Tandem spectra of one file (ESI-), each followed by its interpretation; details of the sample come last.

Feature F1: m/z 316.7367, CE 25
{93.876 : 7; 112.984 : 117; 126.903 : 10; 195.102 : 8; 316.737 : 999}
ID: Likely inorganic or metal-containing ion. RT 16.6 min.

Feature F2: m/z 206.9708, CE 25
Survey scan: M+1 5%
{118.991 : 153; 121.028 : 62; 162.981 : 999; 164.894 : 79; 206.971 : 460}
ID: Likely inorganic or metal-containing ion. A better scan would help confirm this. RT 16.6 min.

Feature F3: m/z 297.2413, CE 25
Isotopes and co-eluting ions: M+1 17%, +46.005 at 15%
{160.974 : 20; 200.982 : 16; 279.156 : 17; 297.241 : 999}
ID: Ion formula probably C18H33O3-. A better scan would help confirm this. RT 16.6 min.

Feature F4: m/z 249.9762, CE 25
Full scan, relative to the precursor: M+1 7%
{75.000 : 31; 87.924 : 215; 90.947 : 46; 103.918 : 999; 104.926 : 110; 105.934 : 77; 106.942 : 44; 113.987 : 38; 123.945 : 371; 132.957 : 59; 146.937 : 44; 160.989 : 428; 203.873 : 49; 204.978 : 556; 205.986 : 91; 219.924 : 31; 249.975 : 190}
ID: Likely inorganic or metal-containing ion. RT 16.6 min.

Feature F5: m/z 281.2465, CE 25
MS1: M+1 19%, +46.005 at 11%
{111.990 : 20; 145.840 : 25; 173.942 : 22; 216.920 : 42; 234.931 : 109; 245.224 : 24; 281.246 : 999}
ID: Ion formula probably C18H33O2-. A better scan would help confirm this. RT 16.6 min.

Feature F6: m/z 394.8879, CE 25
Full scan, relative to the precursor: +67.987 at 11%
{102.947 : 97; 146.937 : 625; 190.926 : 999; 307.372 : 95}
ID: Likely inorganic or metal-containing ion. A better scan would help confirm this. RT 16.6 min.

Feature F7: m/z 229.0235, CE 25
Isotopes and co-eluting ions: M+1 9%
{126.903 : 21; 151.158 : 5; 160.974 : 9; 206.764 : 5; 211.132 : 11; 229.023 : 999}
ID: Likely inorganic or metal-containing ion. RT 16.6 min.

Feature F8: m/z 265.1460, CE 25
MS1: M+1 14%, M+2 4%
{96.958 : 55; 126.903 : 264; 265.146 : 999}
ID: Ion formula probably C12H25O4S-. RT 16.6 min.

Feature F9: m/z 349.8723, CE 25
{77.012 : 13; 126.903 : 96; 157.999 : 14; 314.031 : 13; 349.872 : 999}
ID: Likely inorganic or metal-containing ion. A better scan would help confirm this. RT 16.7 min.

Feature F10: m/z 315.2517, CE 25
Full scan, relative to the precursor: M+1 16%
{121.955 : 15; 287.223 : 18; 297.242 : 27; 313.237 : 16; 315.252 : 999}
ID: Ion formula probably C18H35O4-. RT 16.7 min.

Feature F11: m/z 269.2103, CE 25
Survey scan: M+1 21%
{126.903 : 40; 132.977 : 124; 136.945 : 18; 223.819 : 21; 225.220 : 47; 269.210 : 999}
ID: Composition C16H29O3-; not identified further. A better scan would help confirm this. RT 16.7 min.

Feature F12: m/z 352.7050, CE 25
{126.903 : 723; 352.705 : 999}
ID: Likely inorganic or metal-containing ion. RT 16.7 min.

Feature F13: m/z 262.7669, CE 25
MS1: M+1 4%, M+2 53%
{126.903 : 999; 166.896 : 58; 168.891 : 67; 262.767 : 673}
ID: Likely inorganic or metal-containing ion. RT 16.7 min.

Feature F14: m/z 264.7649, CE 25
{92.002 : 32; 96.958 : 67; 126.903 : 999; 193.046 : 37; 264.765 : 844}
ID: Likely inorganic or metal-containing ion. The spectrum may be mixed. RT 16.7 min.

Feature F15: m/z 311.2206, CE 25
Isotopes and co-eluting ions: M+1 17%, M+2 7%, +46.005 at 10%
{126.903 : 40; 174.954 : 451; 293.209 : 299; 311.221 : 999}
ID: Composition C18H31O4-; not identified further. A better scan would help confirm this. RT 16.7 min.

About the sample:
MS platform: Thermo Q Exactive Plus Orbitrap
Study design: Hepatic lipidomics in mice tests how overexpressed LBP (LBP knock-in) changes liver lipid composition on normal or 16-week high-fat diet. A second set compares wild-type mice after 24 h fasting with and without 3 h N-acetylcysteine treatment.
Run type: pooled QC
Method: negative mode, reversed phase C18
Sample: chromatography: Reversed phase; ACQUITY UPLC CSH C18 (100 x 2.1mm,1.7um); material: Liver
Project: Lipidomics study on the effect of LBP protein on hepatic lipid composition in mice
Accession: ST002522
